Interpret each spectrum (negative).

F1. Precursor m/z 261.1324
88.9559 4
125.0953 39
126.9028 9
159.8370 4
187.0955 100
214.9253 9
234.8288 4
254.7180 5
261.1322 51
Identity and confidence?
Ion formula probably C12H21O6-. This scan alone may not settle the call. Estimated probability 0.89. Retention time: 494 s. Energy setting: 25.
Assigned peaks: 125.0953 = C8H13O-; 187.0955 = C9H15O4- (loss of C3H6O2); 261.1322 = C12H21O6- (precursor)

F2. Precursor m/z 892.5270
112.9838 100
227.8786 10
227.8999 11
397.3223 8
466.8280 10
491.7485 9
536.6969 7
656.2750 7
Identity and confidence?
Ion formula probably C46H80NNaO12P-. Another ion of the same compound would help confirm this. Estimated probability 0.70. Retention time: 494 s. Energy setting: 25.
Assigned peaks: 112.9838 = C2H2NaO4-; 656.2750 = C29H48NNaO12P-

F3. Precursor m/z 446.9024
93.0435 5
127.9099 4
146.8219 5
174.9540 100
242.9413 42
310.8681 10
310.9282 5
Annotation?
Reads as inorganic or metal-containing ion. Estimated probability 0.80. Retention time: 494 s. Energy setting: 25.

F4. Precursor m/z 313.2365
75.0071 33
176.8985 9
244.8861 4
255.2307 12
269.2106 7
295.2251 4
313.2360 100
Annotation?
Ion formula probably C18H33O4-. Retention time: 494 s. Energy setting: 25.

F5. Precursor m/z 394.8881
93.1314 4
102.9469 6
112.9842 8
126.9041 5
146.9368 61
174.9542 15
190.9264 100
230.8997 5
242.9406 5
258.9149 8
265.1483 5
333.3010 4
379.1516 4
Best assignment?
Reads as inorganic or metal-containing ion. Estimated probability 0.80. Retention time: 496 s. Energy setting: 25.

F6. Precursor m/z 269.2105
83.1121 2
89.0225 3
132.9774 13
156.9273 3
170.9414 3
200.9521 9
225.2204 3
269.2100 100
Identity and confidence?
The ion is C16H29O3-. This scan alone may not settle the call. Retention time: 497 s. Energy setting: 25.

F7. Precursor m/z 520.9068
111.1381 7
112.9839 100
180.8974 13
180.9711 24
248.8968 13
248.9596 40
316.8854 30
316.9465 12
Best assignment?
Reads as inorganic or metal-containing ion. Estimated probability 0.80. Retention time: 497 s. Energy setting: 25.

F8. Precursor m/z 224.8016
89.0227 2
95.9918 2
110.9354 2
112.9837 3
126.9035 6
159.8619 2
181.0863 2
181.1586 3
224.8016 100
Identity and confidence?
Reads as inorganic or metal-containing ion. This scan alone may not settle the call. Estimated probability 0.78. Retention time: 497 s. Energy setting: 25.

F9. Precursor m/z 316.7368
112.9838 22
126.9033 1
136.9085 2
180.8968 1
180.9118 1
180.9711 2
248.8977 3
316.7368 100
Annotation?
Reads as inorganic or metal-containing ion. Estimated probability 0.80. Retention time: 497 s. Energy setting: 25.

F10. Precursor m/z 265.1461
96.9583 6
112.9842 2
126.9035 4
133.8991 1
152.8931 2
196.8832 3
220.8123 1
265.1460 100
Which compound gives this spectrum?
Reads as inorganic or metal-containing ion. Estimated probability 0.80. Retention time: 498 s. Energy setting: 25.

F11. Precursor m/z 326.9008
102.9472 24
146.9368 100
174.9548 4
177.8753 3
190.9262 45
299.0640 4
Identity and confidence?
Reads as inorganic or metal-containing ion. Estimated probability 0.80. Retention time: 498 s. Energy setting: 25.

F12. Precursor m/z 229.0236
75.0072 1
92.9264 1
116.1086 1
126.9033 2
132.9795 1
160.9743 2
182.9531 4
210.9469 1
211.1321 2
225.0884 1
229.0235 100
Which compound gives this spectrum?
Reads as inorganic or metal-containing ion. Estimated probability 0.80. Retention time: 499 s. Energy setting: 25.

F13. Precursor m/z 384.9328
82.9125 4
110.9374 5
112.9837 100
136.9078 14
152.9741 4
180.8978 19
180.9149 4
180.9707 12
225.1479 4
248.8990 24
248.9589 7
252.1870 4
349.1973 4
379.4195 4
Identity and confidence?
Reads as inorganic or metal-containing ion. Estimated probability 0.80. Retention time: 499 s. Energy setting: 25.

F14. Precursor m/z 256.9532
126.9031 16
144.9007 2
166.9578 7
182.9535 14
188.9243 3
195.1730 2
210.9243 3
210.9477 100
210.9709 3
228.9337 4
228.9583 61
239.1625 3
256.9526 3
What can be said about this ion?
Reads as inorganic or metal-containing ion. Estimated probability 0.80. Retention time: 499 s. Energy setting: 25.

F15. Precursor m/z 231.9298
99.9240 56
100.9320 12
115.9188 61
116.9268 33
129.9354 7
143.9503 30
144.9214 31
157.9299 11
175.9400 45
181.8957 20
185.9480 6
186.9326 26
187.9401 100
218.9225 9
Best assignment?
Reads as inorganic or metal-containing ion. Estimated probability 0.80. Retention time: 499 s. Energy setting: 25.

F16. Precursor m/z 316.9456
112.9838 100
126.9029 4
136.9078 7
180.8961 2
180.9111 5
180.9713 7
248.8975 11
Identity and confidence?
Reads as inorganic or metal-containing ion. Estimated probability 0.80. The spectrum may be mixed. Retention time: 500 s. Energy setting: 25.

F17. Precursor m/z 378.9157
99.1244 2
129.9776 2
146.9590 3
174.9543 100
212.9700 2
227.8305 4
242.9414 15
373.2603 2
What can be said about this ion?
Reads as inorganic or metal-containing ion. Estimated probability 0.80. Retention time: 500 s. Energy setting: 25.

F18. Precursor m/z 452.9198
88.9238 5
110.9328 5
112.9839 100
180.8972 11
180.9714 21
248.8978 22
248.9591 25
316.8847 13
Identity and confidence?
Reads as inorganic or metal-containing ion. Estimated probability 0.80. Retention time: 500 s. Energy setting: 25.

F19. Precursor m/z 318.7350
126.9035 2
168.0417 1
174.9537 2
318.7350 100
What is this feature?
Reads as inorganic or metal-containing ion. This scan alone may not settle the call. Estimated probability 0.78. Retention time: 501 s. Energy setting: 25.

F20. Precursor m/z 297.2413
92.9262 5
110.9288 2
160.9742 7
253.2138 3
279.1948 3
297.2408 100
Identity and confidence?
Ion formula probably C18H33O3-. This scan alone may not settle the call. Retention time: 501 s. Energy setting: 25.

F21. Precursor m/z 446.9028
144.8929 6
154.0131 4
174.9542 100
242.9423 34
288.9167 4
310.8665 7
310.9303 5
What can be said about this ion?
Reads as inorganic or metal-containing ion. Estimated probability 0.80. Retention time: 502 s. Energy setting: 25.

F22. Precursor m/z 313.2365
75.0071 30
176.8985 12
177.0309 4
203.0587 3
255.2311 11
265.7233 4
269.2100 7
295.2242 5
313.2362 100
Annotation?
Ion formula probably C18H33O4-. Retention time: 503 s. Energy setting: 25.

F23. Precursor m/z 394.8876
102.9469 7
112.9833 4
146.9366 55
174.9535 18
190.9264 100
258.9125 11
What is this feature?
Reads as inorganic or metal-containing ion. Estimated probability 0.80. Retention time: 503 s. Energy setting: 25.

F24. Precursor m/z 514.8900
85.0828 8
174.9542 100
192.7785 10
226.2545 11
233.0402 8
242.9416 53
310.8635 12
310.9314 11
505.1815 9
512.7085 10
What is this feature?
Reads as inorganic or metal-containing ion. Estimated probability 0.80. Retention time: 504 s. Energy setting: 25.

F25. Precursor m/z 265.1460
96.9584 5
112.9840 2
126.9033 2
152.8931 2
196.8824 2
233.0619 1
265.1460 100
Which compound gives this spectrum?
Reads as inorganic or metal-containing ion. Estimated probability 0.80. Retention time: 505 s. Energy setting: 25.

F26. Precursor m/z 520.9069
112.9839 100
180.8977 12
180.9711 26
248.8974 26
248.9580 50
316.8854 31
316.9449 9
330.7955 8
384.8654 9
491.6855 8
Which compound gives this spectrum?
Reads as inorganic or metal-containing ion. Estimated probability 0.80. Retention time: 505 s. Energy setting: 25.

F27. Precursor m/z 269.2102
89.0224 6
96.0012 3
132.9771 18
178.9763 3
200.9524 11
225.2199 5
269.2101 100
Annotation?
The ion is C16H29O3-. This scan alone may not settle the call. Retention time: 505 s. Energy setting: 25.

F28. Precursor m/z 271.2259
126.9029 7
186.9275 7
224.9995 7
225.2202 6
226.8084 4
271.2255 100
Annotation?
Ion formula probably C16H31O3-. Retention time: 505 s. Energy setting: 25.

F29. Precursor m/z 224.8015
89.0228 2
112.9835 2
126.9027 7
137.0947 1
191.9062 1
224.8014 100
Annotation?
Reads as inorganic or metal-containing ion. Estimated probability 0.80. Retention time: 505 s. Energy setting: 25.

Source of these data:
Sample origin: Mus musculus
Instrument: Thermo Q Exactive Plus Orbitrap
Preparation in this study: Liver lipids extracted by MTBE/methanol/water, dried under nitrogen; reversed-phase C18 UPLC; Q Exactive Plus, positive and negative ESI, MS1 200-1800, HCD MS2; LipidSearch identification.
Method: negative mode, reversed phase C18
Treatment: high-fat diet
Material: liver
Genotype: LBP overexpression knock-in (LBP KI/KI)
Time: 16 weeks
Dataset: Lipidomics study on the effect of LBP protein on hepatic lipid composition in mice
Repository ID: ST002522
